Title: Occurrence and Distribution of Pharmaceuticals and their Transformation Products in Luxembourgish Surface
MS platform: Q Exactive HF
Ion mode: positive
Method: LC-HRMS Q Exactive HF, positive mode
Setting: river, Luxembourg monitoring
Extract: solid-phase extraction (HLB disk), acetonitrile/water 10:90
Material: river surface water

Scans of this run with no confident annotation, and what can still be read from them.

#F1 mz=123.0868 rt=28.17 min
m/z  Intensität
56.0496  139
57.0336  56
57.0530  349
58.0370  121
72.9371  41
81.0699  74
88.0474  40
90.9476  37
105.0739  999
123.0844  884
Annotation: Not annotated.

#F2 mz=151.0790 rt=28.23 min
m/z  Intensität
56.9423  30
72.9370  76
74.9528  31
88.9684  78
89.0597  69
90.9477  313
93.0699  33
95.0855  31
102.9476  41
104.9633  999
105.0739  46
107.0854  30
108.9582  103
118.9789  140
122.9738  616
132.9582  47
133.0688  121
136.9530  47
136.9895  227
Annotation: Mass differences fit H2O to 133.0688. Small ions: 89.0597 C4H9O2+.

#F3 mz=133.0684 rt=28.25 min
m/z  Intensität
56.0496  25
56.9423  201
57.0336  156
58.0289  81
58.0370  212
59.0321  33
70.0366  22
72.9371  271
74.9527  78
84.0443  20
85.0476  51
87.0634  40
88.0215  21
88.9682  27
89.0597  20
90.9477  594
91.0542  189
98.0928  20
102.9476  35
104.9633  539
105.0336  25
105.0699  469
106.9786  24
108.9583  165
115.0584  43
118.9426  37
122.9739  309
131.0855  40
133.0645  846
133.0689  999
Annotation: Mass differences fit C2H5NO2 to 58.0370. Small ions: 57.0336 C3H5O+.

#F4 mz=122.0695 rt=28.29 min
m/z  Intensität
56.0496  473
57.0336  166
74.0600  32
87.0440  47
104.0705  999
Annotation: Small ions: 57.0336 C3H5O+, 56.0496 C3H6N+.

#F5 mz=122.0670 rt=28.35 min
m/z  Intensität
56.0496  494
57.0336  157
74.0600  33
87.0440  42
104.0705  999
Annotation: No annotation.

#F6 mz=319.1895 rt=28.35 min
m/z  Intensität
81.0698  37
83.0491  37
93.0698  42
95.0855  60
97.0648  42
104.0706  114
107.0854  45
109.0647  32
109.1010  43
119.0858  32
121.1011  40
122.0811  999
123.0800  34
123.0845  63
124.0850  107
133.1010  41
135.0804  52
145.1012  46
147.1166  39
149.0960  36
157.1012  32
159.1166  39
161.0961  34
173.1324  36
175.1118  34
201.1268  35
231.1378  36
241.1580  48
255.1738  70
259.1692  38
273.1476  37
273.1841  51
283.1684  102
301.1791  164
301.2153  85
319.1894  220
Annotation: Best ion formula, uncertain: C19H27O4+. Much of the strong signal is not assigned to this ion.

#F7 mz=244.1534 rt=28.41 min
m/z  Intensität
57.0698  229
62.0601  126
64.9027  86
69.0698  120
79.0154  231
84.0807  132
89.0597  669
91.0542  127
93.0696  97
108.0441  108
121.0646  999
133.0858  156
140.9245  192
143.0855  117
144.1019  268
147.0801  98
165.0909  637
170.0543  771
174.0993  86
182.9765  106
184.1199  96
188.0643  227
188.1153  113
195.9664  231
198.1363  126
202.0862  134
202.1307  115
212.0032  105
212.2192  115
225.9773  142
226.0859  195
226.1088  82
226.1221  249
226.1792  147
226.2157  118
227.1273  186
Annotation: Best ion formula, uncertain: C12H22NO4+. (p = 0.83).
Peak assignments: 227.1273 = C12H19O4+ | 165.0909 = C10H13O2+ | 147.0801 = C10H11O+ | 144.1019 = C7H14NO2+ | 143.0855 = C11H11+ | 133.0858 = C6H13O3+ | 121.0646 = C8H9O+ | 108.0441 = C6H6NO+ | 93.0696 = C7H9+ | 91.0542 = C7H7+ | 89.0597 = C4H9O2+ | 84.0807 = C5H10N+ | 69.0698 = C5H9+ | 62.0601 = C2H8NO+ | 57.0698 = C4H9+

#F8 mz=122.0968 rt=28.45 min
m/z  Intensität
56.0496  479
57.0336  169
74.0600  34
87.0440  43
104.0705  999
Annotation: The ion is C8H12N+.

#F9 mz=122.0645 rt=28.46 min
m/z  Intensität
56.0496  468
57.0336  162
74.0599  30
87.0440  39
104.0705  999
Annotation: Unassigned.

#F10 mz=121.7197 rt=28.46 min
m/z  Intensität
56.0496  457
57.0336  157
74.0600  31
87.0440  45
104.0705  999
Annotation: Unassigned.

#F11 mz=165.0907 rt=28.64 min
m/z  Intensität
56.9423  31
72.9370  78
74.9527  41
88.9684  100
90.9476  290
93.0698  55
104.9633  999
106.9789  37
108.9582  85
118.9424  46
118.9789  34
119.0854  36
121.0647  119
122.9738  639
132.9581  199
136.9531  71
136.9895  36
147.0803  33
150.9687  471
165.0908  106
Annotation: Best ion formula, uncertain: C10H13O2+. Possibly formed in the source. Much of the strong signal is not assigned to this ion.

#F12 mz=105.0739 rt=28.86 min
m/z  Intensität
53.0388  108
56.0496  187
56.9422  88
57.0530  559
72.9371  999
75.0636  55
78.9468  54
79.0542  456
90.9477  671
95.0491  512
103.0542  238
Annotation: Best ion formula, uncertain: C4H10NO2+. The selected precursor is its M+1 isotope peak.

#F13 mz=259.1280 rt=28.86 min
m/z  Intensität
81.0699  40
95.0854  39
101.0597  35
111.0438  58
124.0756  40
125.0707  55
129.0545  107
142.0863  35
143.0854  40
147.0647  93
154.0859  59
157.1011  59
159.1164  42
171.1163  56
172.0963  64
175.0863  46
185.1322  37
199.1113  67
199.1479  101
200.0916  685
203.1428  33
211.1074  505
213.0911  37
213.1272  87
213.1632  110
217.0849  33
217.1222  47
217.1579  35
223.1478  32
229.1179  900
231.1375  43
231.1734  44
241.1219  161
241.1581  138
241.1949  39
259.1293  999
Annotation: Best ion formula, uncertain: C11H19N2O5+. This scan alone may not settle the call. (p = 0.77).
Peak assignments: 259.1293 = C11H19N2O5+ (precursor) | 229.1179 = C10H17N2O4+ | 211.1074 = C10H15N2O3+ | 200.0916 = C9H14NO4+ | 175.0863 = C10H11N2O+ | 172.0963 = C8H14NO3+ | 154.0859 = C8H12NO2+ | 147.0647 = C6H11O4+ | 129.0545 = C6H9O3+ | 125.0707 = C6H9N2O+ | 124.0756 = C7H10NO+ | 111.0438 = C6H7O2+ | 95.0854 = C7H11+ | 81.0699 = C6H9+

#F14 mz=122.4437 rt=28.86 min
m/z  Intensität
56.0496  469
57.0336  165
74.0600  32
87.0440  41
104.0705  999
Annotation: No annotation.

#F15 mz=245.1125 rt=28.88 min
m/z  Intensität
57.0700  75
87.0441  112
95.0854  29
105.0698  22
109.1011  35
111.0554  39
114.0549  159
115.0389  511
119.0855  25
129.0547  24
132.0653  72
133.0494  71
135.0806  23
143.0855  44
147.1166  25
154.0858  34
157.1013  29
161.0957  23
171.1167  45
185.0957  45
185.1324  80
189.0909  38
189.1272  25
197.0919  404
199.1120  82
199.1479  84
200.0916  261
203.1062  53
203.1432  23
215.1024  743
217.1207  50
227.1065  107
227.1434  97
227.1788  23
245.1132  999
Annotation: Tentative formulas, best first: C10H17N2O5+ (score 0.33, explains 63%). Mass differences fit CH2O to 215.1024, CH3NO to 200.0916. Small ions: 171.1167 C13H15+, 143.0855 C11H11+, 132.0653 C5H10NO3+, 115.0389 C5H7O3+, 114.0549 C5H8NO2+, 111.0554 C5H7N2O+, 87.0441 C4H7O2+, 57.0700 C4H9+.

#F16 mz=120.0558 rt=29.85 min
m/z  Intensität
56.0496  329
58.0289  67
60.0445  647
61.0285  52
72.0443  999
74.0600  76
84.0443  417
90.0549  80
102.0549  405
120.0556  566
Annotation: Small ions: 56.0496 C3H6N+.

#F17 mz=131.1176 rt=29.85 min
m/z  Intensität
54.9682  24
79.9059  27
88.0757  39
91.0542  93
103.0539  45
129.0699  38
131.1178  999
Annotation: Best ion formula, uncertain: C6H15N2O+.
